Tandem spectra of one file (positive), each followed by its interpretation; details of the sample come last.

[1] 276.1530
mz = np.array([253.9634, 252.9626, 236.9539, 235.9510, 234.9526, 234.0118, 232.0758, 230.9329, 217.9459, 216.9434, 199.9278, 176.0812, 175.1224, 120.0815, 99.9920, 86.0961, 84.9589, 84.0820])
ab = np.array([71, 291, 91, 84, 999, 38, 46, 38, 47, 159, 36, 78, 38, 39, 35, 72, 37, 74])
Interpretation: Small ions: 86.0961 C5H12N+, 84.0820 C5H10N+. No formula scored well. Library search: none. Retention 39 s.

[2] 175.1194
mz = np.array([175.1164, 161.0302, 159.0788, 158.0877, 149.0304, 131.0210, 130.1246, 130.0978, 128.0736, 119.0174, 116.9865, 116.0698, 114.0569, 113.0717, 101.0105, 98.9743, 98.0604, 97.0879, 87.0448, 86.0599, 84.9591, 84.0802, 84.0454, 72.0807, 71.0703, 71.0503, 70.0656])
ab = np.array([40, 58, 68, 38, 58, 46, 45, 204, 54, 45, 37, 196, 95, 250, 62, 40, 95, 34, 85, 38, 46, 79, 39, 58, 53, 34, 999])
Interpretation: [M+H]+ of C6H14N4O2, probably Arginine, NC(N)=NCCCC(N)C(=O)O. Class: Carboxylic acids and derivatives. Retention 17 s.
Fragment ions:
- 70.0656: C4H8N+
- 72.0807: C4H10N+
- 84.0802: C5H10N+ (loss of CH5N3O2)
- 87.0448: C4H7O2+ (loss of C2H8N4)
- 98.0604: C5H8NO+ (loss of CH7N3O)
- 113.0717: C5H9N2O+ (loss of CH6N2O)
- 130.0978: C5H12N3O+ (loss of CH3NO)
Structure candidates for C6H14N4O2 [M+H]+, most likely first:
- 0.80 Arginine, NC(N)=NCCCC(N)C(=O)O
- 0.20 something else

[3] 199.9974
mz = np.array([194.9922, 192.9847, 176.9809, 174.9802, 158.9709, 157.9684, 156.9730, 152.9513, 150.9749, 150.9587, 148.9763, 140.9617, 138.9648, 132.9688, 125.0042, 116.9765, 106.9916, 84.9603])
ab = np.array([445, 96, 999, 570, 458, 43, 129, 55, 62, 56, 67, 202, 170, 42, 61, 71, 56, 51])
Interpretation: Likely inorganic or metal-containing ion. Retention 3 s.

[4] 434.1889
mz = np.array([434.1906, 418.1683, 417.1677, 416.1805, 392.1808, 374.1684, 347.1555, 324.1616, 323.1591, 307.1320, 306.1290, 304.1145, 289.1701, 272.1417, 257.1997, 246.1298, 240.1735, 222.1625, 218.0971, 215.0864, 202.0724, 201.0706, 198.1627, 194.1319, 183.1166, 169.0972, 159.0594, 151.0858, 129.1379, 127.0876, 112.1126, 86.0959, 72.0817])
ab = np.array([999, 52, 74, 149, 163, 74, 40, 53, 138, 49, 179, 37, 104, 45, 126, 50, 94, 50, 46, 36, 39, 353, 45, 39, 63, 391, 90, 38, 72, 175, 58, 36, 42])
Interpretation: Likely formula C17H31N5O4S2 ([M+H]+, ion C17H32N5O4S2+). This scan alone may not settle the call. Retention 58 s.
Fragment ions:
- 72.0817: C4H10N+
- 86.0959: C5H12N+
- 112.1126: C7H14N+
- 127.0876: C6H11N2O+
- 159.0594: C6H11N2OS+
- 169.0972: C8H13N2O2+
- 183.1166: C14H15+
- 194.1319: C7H20N3OS+
- 289.1701: C12H25N4O2S+
- 306.1290: C15H20N3O2S+
- 323.1591: C12H27N4O2S2+
- 347.1555: C17H23N4O2S+ (loss of H9NO2S)
- 374.1684: C15H28N5O2S2+ (loss of C2H4O2)
- 392.1808: C15H30N5O3S2+ (loss of C2H2O)
- 416.1805: C17H30N5O3S2+ (loss of H2O)
- 417.1677: C17H29N4O4S2+ (loss of NH3)
- 434.1906: precursor

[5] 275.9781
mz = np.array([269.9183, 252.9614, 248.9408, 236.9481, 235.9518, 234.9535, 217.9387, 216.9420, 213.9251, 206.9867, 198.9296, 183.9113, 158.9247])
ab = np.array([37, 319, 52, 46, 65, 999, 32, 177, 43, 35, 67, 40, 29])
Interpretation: Likely inorganic or metal-containing ion. Retention 8 s.

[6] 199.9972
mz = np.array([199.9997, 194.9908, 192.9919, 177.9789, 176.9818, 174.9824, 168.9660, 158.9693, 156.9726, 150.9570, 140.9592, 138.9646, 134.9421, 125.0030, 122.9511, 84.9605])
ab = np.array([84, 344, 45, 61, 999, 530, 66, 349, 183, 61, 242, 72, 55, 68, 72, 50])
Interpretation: Likely inorganic or metal-containing ion. Retention 67 s.

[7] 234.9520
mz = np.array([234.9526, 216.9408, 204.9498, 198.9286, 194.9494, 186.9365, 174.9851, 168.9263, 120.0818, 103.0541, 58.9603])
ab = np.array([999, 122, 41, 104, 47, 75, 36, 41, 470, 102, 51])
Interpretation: Likely inorganic or metal-containing ion. This scan alone may not settle the call. Retention 91 s.

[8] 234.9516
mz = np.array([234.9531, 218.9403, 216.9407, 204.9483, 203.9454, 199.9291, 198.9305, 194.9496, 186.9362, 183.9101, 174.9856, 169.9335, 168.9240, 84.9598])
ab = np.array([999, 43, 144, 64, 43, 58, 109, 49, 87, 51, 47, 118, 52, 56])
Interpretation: Likely inorganic or metal-containing ion. This scan alone may not settle the call. Retention 8 s.

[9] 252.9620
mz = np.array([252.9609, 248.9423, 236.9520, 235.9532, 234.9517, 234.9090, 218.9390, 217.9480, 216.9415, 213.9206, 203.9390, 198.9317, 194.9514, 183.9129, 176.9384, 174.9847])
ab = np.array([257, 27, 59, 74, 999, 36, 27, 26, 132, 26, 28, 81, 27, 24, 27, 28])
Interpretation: Likely inorganic or metal-containing ion. Retention 81 s.

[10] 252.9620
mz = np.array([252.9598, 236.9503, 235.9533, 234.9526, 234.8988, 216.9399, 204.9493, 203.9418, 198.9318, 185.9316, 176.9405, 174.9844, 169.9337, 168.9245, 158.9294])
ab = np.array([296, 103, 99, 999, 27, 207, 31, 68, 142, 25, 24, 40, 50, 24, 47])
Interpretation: Likely inorganic or metal-containing ion. Retention 11 s.

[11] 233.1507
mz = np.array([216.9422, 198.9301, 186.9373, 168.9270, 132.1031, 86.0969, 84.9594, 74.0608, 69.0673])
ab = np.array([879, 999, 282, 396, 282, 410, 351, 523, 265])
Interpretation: Best ion formula, uncertain: C10H21N2O4+. Some main peaks are unassigned, so the spectrum may be mixed. Retention 63 s.

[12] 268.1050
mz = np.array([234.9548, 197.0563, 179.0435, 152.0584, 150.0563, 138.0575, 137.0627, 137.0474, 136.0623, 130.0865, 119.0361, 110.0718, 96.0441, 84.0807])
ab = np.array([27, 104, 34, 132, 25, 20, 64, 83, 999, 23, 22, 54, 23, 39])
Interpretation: Tentatively Adenosine, Nc1ncnc2c1ncn2C1OC(CO)C(O)C1O (C10H13N5O4, [M+H]+). Class: Purine nucleosides. Retention 32 s.
Fragment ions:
- 110.0718: C5H8N3+
- 136.0623: C5H6N5+
- 197.0563: C8H9N2O4+ (loss of C2H5N3)
Structure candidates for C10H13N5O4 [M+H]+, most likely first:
- 0.66 Adenosine, Nc1ncnc2c1ncn2C1OC(CO)C(O)C1O
- 0.34 something else

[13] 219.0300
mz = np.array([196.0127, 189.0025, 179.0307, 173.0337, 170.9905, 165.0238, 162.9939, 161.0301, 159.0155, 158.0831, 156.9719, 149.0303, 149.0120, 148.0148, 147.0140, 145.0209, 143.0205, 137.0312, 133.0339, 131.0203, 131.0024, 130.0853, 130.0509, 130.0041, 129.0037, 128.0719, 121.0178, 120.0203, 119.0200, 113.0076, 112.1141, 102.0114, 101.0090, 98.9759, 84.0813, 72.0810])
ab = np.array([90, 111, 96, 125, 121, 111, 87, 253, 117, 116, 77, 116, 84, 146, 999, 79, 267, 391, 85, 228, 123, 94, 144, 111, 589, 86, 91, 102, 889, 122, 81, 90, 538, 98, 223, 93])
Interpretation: Small ions: 130.0509 C5H8NO3+. No formula scored well. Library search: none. Retention 17 s.

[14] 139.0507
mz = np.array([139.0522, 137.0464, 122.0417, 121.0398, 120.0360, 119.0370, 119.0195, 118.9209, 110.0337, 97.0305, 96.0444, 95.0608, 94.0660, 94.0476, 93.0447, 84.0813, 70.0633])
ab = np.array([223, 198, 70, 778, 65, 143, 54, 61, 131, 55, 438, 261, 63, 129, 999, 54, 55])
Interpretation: [M+H]+ of C6H6N2O2, probably Urocanic acid, O=C(O)C=Cc1cnc[nH]1. Class: Azoles. Retention 18 s.
Fragment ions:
- 93.0447: C5H5N2+ (loss of CH2O2)
- 95.0608: C5H7N2+ (loss of CO2)
- 96.0444: C5H6NO+ (loss of HNCO)
- 121.0398: C6H5N2O+ (loss of H2O)
Structure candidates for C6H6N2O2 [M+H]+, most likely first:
- 0.81 Urocanic acid, O=C(O)C=Cc1cnc[nH]1
- 0.06 2-(1H-pyrimidin-6-ylidene)acetic acid, O=C(O)C=C1C=CN=CN1
- 0.13 something else

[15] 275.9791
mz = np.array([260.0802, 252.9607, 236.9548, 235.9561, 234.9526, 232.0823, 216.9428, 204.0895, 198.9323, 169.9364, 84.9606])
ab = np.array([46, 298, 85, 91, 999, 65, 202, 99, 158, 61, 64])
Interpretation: Likely inorganic or metal-containing ion. Retention 65 s.

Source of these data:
Source: Mus musculus
MS platform: maXis
Study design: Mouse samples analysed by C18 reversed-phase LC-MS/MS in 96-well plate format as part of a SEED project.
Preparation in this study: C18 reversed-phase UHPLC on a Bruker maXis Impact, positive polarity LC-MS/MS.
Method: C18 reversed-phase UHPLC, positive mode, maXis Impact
Project: SEED - select analysis files
